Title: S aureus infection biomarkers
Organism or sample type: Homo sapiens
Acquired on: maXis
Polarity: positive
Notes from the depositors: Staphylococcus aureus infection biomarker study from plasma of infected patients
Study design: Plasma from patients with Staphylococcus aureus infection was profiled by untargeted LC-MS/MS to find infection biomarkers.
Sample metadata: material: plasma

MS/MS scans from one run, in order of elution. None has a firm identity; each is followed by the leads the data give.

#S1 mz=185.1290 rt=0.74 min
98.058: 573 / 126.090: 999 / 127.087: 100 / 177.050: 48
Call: Tentatively N-[3-(2-oxopyrrolidin-1-yl)propyl]acetamide, CC(=O)NCCCN1CCCC1=O (C9H16N2O2, [M+H]+).
Fragment ions: 98.058 C5H8NO+; 126.090 C7H12NO+; 127.087 C6H11N2O+
Possible structures for C9H16N2O2 [M+H]+ (probability): N-[3-(2-oxopyrrolidin-1-yl)propyl]acetamide, CC(=O)NCCCN1CCCC1=O: 66%; not listed: 34%

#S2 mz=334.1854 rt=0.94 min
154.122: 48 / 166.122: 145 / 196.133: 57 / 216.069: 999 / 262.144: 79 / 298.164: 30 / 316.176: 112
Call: Ion formula probably C15H28NO7+. This scan alone may not settle the call. Much of the strong signal is not assigned to this ion.

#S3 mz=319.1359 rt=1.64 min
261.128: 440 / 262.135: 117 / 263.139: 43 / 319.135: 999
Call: Ion formula probably C12H24NaO8+. This scan alone may not settle the call.

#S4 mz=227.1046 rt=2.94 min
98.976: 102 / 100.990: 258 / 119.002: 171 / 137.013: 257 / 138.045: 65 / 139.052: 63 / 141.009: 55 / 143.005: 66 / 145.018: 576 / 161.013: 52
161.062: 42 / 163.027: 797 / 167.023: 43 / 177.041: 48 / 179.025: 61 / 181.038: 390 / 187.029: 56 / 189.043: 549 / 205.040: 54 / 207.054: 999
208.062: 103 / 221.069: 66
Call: Probably not a sample metabolite as such: calcium adduct ion, CaC7H20N2O2Na+.

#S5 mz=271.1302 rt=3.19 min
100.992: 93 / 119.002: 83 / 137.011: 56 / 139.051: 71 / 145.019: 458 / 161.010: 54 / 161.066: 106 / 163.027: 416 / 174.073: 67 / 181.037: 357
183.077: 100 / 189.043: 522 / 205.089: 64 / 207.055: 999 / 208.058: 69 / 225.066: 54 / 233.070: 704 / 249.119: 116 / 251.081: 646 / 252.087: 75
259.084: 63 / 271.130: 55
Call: Probably not a sample metabolite as such: calcium adduct ion, CaC9H24N2O3Na+.

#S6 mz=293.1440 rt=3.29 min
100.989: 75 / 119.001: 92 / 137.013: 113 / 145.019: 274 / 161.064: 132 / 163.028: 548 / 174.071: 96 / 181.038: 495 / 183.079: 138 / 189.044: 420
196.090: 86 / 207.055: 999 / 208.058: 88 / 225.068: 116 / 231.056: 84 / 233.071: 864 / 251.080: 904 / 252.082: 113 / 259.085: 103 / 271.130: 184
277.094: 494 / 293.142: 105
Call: Probably not a sample metabolite as such: calcium adduct ion, CaC15H25O3+.

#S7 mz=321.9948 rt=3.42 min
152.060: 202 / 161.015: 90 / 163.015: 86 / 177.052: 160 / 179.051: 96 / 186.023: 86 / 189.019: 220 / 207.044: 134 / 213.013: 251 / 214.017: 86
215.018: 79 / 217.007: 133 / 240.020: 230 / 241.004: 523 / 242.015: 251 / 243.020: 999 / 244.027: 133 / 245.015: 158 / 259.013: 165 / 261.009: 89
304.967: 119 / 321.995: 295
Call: Ion formula probably C14H9ClNO4S+.
Fragment ions: 161.015 C10H6Cl+; 179.051 C13H7O+; 217.007 C12H6ClO2+; 240.020 C14H7ClNO+; 243.020 C14H8ClO2+; 259.013 C14H8ClO3+; 321.995 C14H9ClNO4S+ (precursor)

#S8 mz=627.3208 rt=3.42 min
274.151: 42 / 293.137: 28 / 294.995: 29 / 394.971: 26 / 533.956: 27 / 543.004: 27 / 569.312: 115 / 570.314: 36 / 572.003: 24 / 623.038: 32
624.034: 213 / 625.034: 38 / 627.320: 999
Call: Ion formula probably C31H43N6O8+. This scan alone may not settle the call.

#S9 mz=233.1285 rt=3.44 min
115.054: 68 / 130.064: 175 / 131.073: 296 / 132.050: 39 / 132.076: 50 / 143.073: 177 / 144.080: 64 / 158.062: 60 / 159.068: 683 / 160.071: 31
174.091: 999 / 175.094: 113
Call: Tentatively Melatonin, COc1ccc2[nH]cc(CCNC(C)=O)c2c1 or a related isomer (C13H16N2O2, [M+H]+).
Fragment ions: 115.054 C9H7+; 130.064 C9H8N+; 144.080 C10H10N+; 158.062 C10H8NO+; 174.091 C11H12NO+
Possible structures for C13H16N2O2 [M+H]+ (probability): Melatonin, COc1ccc2[nH]cc(CCNC(C)=O)c2c1: 37%; not listed: 63%

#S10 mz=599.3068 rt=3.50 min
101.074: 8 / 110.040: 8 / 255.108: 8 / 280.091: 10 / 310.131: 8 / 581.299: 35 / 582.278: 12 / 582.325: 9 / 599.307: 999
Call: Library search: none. No formula scored well. Neutral losses: NH3 to 582.278, H2O to 581.299.

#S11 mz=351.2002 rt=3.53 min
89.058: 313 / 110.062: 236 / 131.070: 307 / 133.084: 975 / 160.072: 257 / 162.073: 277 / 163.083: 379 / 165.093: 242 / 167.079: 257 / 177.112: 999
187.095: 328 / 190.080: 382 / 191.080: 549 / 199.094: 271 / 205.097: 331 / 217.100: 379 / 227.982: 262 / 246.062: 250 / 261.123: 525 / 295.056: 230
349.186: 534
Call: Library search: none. No formula scored well. Fragments with one fitting formula: 110.062 C6H8NO+, 89.058 C4H9O2+.

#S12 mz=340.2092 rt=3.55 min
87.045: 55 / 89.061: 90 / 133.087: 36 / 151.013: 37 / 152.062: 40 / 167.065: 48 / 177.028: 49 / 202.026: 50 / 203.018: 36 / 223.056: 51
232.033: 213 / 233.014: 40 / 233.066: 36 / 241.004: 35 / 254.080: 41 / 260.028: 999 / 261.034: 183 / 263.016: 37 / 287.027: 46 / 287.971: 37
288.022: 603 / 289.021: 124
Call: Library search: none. No formula scored well. Fragments with one fitting formula: 89.061 C4H9O2+, 87.045 C4H7O2+.

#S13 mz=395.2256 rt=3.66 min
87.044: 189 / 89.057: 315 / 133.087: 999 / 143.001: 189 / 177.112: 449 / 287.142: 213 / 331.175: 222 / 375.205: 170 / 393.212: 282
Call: Probably not a sample metabolite as such: magnesium adduct ion, MgC18H33N3O5+.

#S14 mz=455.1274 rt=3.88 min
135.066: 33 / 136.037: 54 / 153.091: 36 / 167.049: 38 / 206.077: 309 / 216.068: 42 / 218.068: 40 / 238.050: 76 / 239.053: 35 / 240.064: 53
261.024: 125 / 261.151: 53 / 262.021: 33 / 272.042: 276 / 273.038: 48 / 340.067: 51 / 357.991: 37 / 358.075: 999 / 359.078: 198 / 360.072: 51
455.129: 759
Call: Tentatively SQ 14, CC(CSSCC(C)C(=O)N1CCCC1C(=O)O)C(=O)N1CCCC1C(=O)O (C18H28N2O6S2, [M+Na]+).
Fragment ions: 136.037 C5H7NNaO2+; 206.077 C9H13NNaO3+; 272.042 C11H14NO3S2+; 455.129 C18H28N2NaO6S2+ (precursor)

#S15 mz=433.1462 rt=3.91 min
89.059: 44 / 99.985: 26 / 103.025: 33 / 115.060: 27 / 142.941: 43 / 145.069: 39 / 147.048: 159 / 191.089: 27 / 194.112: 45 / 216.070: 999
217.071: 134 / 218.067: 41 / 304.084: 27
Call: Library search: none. Candidate ion formulas, none certain: C21H26ClN4O2S+ 0.23.

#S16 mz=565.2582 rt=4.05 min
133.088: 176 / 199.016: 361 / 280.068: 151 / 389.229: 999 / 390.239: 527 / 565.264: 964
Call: Ion formula probably C27H42NaO11+. This scan alone may not settle the call.
Fragment ions: 133.088 C6H13O3+; 389.229 C21H34NaO5+; 565.264 C27H42NaO11+ (precursor)

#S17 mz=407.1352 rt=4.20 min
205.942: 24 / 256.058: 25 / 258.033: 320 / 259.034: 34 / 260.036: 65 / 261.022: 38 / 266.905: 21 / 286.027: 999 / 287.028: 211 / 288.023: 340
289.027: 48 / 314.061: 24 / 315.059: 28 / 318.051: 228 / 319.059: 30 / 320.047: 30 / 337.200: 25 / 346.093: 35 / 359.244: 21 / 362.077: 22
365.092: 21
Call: [M+H]+ of C20H23ClN2O5: Amlodipine metabolite M9, CCOC(=O)c1c(COCCN)nc(C)c(C(=O)OC)c1-c1ccccc1Cl. Much of the strong signal is not assigned to this ion.

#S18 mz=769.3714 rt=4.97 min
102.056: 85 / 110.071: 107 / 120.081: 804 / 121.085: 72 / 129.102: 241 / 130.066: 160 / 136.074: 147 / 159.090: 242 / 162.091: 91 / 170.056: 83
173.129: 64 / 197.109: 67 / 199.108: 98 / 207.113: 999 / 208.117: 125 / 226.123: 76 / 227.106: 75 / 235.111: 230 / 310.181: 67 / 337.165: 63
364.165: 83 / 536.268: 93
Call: Ion formula probably C40H49N8O8+. This scan alone may not settle the call.
Fragment ions: 102.056 C4H8NO2+; 110.071 C5H8N3+; 120.081 C8H10N+; 129.102 C6H13N2O+; 130.066 C9H8N+; 159.090 C10H11N2+; 162.091 C10H12NO+; 170.056 C6H8N3O3+; 173.129 C8H17N2O2+; 199.108 C9H15N2O3+; 207.113 C11H15N2O2+; 226.123 C15H16NO+; 235.111 C17H15O+

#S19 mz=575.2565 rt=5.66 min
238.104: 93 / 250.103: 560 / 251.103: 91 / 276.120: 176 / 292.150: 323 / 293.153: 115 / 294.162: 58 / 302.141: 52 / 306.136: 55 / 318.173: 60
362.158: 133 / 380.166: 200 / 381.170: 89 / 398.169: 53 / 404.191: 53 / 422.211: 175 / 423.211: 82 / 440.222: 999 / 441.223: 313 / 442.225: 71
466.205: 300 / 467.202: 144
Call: [M+H]+ of C33H35FN2O6, probably para-Hydroxyatorvastatin, CC(C)c1c(C(=O)Nc2ccc(O)cc2)c(-c2ccccc2)c(-c2ccc(F)cc2)n1CCC(O)CC(O)CC(=O)O.
Fragment ions: 238.104 C16H13FN+; 250.103 C17H13FN+; 292.150 C20H19FN+
Possible structures for C33H35FN2O6 [M+H]+ (probability): para-Hydroxyatorvastatin, CC(C)c1c(C(=O)Nc2ccc(O)cc2)c(-c2ccccc2)c(-c2ccc(F)cc2)n1CCC(O)CC(O)CC(=O)O: 71%; ortho-Hydroxyatorvastatin, CC(C)c1c(C(=O)Nc2ccccc2O)c(-c2ccccc2)c(-c2ccc(F)cc2)n1CCC(O)CC(O)CC(=O)O: 12%; not listed: 17%

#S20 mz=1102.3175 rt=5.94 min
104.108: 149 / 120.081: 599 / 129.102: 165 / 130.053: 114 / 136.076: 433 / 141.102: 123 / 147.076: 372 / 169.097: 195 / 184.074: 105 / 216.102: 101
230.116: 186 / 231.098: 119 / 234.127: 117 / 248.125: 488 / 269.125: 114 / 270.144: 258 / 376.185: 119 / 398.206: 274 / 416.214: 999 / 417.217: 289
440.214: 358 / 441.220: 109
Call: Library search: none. No formula scored well. Fragments with one fitting formula: 104.108 C5H14NO+.

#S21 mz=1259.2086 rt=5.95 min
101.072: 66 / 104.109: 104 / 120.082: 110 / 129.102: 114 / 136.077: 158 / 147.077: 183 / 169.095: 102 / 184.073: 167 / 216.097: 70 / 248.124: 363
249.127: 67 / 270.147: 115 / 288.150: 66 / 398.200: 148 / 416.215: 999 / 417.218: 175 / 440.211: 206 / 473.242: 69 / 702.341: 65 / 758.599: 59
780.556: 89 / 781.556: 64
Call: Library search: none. No formula scored well. Fragments with one fitting formula: 104.109 C5H14NO+, 101.072 C4H9N2O+.

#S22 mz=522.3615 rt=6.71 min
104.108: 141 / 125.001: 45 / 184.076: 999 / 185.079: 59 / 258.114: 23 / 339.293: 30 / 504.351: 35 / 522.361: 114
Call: Ion formula C26H53NO7P+; adduct and structure open. Class: Glycerophospholipids. This scan alone may not settle the call.
Fragment ions: 104.108 C5H14NO+; 125.001 C2H6O4P+; 522.361 C26H53NO7P+ (precursor)
